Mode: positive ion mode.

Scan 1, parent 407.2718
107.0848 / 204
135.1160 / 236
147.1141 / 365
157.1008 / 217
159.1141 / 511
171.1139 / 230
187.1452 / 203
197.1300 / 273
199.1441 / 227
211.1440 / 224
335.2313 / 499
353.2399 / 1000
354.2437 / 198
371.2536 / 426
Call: Mass differences fit 3 H2O to 353.2399. Low-mass fragments fit 157.1008 C12H13+. Formula: undetermined. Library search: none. Retention 5.2 min.

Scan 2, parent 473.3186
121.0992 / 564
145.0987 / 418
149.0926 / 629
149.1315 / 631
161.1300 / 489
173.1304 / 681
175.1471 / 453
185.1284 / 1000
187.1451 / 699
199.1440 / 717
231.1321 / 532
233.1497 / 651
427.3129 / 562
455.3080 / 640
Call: Mass differences fit H2O to 455.3080, CH2O2 to 427.3129. Formula: undetermined. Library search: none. Retention 5.6 min.

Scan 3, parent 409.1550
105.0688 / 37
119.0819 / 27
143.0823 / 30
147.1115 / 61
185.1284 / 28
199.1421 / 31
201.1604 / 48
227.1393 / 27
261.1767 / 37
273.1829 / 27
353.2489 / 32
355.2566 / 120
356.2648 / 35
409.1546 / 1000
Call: Low-mass fragments fit 147.1115 C6H15N2O2+. Formula: undetermined. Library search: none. Retention 5.2 min.

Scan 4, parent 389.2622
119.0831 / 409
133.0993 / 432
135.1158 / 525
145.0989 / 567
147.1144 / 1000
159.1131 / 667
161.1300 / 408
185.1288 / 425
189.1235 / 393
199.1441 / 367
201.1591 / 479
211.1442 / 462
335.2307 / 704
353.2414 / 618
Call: Mass differences fit 2 H2O to 353.2414, 3 H2O to 335.2307. Formula: undetermined. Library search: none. Retention 4.9 min.

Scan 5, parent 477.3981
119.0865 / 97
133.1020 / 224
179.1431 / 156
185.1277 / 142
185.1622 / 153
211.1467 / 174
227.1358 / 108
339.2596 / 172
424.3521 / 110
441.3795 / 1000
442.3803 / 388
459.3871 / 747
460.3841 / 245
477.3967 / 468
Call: Mass differences fit H2O to 459.3871, 2 H2O to 441.3795. Low-mass fragments fit 133.1020 C10H13+, 119.0865 C9H11+. Formula: undetermined. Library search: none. Retention 4.9 min.

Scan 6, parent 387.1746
93.0712 / 115
97.9980 / 73
105.0681 / 1000
119.0502 / 79 (C8H7O+)
121.0614 / 197 (C6H10NaO+)
129.0534 / 127
135.1144 / 111
147.1114 / 111
168.0912 / 70
173.1304 / 72
177.1229 / 66
192.0920 / 76
203.0202 / 73
385.2488 / 90
Call: Tentative composition C20H28NaO6+. This scan alone may not settle the call. Retention 5.2 min.

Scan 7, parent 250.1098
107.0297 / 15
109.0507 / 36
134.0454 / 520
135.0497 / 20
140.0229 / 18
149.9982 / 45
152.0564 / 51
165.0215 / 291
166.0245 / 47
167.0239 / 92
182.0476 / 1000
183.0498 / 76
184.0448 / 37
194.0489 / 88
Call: Tentative composition C11H16N5S+. This scan alone may not settle the call. Some main peaks are unassigned, so the spectrum may be mixed. Retention 4.5 min.

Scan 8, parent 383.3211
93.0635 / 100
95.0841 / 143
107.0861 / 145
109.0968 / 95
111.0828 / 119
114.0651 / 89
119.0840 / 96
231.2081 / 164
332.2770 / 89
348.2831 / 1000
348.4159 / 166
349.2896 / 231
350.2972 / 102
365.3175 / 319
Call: Mass differences fit H2O + NH3 to 348.2831. Low-mass fragments fit 114.0651 C4H8N3O+, 107.0861 C8H11+. Formula: undetermined. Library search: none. Retention 4.9 min.

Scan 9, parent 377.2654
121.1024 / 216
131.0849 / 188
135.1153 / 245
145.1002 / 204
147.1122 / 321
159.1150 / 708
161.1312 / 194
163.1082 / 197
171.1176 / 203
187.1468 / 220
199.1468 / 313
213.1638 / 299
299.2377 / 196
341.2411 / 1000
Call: Tentative composition C23H37O4+. Retention 4.6 min.

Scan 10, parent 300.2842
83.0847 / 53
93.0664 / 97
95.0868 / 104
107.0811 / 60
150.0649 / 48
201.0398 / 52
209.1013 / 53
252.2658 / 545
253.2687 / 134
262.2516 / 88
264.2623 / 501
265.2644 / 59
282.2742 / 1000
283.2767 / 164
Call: Mass differences fit H2O to 282.2742, 2 H2O to 264.2623. Low-mass fragments fit 95.0868 C7H11+, 83.0847 C6H11+. Formula: undetermined. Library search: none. Retention 6.0 min.

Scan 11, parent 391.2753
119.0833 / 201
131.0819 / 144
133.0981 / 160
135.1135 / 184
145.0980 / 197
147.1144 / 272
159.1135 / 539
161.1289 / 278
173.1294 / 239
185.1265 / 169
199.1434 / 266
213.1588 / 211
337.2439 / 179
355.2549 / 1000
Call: Mass differences fit 2 H2O to 355.2549, 3 H2O to 337.2439. Formula: undetermined. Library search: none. Retention 4.8 min.

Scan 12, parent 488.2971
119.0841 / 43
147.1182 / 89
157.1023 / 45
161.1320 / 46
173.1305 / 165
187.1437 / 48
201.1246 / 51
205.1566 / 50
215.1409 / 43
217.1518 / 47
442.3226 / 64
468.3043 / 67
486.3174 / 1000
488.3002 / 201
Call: Tentative composition C26H43NNaO6+. This scan alone may not settle the call. Some main peaks are unassigned, so the spectrum may be mixed. Retention 4.4 min.

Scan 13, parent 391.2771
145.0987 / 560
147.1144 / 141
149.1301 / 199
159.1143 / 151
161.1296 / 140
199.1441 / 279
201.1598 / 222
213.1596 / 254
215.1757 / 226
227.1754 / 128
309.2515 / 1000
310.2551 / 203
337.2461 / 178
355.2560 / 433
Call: Mass differences fit 2 H2O to 355.2560, 3 H2O to 337.2461. Formula: undetermined. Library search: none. Retention 5.6 min.

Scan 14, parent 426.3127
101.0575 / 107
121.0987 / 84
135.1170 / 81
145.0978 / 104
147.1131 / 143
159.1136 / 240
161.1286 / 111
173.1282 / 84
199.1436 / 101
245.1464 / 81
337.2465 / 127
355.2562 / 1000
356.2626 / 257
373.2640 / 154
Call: Low-mass fragments fit 135.1170 C10H15+. Formula: undetermined. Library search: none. Retention 5.0 min.

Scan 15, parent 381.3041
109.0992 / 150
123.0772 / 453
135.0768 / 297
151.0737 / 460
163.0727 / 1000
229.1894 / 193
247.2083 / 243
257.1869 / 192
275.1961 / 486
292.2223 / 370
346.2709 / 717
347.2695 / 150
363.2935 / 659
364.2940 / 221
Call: Mass differences fit H2O to 363.2935. Formula: undetermined. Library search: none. Retention 5.1 min.

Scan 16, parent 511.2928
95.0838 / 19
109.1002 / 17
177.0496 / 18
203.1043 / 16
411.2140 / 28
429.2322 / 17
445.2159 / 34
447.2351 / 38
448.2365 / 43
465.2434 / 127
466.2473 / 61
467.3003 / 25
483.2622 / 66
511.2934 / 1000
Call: Mass differences fit C2H4 to 483.2622. Formula: undetermined. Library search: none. Retention 5.0 min.

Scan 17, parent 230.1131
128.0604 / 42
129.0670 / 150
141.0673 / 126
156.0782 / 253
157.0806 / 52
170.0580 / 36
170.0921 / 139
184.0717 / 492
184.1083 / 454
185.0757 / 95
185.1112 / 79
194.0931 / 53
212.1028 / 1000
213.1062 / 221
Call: Mass differences fit H2O to 212.1028, CH2O2 to 184.1083, C2H6O to 184.0717, C2H4O2 to 170.0921. Formula: undetermined. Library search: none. Retention 4.8 min.

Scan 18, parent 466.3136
133.1000 / 264 (C10H13+)
147.1160 / 309 (C11H15+)
158.0819 / 262 (C7H12NO3+)
159.1153 / 487
161.1300 / 527
185.1331 / 302 (C14H17+)
199.1467 / 432 (C15H19+)
211.1459 / 344
213.1617 / 228
319.2403 / 534 (C24H31+)
337.2516 / 1000 (C24H33O+)
338.2523 / 276
412.2834 / 755 (C26H38NO3+ loss of 3 H2O)
413.2820 / 239
Call: The ion is C26H44NO6+. Class: Steroids and steroid derivatives. This scan alone may not settle the call. Retention 4.3 min.

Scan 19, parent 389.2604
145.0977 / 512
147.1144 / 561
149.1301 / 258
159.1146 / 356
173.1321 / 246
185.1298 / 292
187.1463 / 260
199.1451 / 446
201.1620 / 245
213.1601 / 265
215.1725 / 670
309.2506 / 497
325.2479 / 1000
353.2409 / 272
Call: Mass differences fit 2 H2O to 353.2409. Low-mass fragments fit 173.1321 C13H17+. Formula: undetermined. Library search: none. Retention 5.7 min.

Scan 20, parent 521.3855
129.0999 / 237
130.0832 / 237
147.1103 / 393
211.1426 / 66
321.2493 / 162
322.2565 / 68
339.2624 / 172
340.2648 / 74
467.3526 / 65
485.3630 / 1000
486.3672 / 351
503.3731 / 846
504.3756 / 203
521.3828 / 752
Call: Mass differences fit H2O to 503.3731, 2 H2O to 485.3630. Formula: undetermined. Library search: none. Retention 4.8 min.

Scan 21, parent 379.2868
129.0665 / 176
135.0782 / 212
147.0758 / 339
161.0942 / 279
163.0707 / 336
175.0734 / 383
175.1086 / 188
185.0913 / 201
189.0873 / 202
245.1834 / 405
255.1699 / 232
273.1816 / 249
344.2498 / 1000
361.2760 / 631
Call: Mass differences fit H2O to 361.2760, H2O + NH3 to 344.2498. Low-mass fragments fit 147.0758 C5H11N2O3+. Formula: undetermined. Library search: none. Retention 4.8 min.

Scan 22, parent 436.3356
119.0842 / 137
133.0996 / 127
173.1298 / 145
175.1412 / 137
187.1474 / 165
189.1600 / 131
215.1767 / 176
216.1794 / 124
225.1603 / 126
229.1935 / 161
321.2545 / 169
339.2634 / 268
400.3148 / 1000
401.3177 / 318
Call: Mass differences fit 2 H2O to 400.3148. Formula: undetermined. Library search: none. Retention 5.3 min.

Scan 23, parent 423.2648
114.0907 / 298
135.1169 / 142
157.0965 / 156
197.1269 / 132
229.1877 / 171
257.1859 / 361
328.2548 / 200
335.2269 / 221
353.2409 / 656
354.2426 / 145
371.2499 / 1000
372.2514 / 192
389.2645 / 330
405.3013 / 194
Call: Low-mass fragments fit 135.1169 C10H15+. Formula: undetermined. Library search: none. Retention 5.1 min.

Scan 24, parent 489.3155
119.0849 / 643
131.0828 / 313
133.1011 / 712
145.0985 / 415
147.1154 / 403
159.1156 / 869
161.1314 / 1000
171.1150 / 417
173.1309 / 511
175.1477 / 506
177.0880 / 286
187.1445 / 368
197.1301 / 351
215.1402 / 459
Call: Low-mass fragments fit 133.1011 C10H13+. Formula: undetermined. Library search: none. Retention 4.5 min.

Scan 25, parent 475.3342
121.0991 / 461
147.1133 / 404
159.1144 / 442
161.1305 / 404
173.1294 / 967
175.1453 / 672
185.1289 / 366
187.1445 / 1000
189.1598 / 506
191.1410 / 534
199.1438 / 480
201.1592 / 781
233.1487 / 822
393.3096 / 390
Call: Formula: undetermined. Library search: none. Retention 5.3 min.

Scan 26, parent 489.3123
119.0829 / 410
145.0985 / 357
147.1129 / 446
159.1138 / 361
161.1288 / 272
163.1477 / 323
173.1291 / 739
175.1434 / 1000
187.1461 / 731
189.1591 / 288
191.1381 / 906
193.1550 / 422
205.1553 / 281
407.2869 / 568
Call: Low-mass fragments fit 163.1477 C12H19+. Formula: undetermined. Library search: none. Retention 5.0 min.

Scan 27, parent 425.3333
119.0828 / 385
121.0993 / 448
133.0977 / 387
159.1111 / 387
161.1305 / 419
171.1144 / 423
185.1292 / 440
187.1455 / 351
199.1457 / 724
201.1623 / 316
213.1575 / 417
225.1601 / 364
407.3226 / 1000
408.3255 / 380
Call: Mass differences fit H2O to 407.3226. Formula: undetermined. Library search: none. Retention 5.7 min.

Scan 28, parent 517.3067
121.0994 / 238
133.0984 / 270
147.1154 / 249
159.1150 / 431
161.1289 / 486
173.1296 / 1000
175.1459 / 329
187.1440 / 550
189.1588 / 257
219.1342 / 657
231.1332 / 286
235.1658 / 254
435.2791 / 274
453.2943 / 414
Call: Formula: undetermined. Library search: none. Retention 5.1 min.

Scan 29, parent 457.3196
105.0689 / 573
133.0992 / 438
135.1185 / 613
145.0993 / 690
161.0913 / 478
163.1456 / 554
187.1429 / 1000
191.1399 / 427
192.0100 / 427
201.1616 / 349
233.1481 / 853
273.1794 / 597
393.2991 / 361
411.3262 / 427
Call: Low-mass fragments fit 161.0913 C6H13N2O3+. Formula: undetermined. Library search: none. Retention 5.3 min.

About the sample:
Source: Mus musculus
Mass spectrometer: impact
Health: healthy
Method: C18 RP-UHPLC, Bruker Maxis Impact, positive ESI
Material: caecum tissue
Extract: methanol-water (1:1)
Project: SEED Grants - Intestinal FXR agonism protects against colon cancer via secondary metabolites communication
Keywords: SEED Grants, Mouse, GNPS, Metabolomics
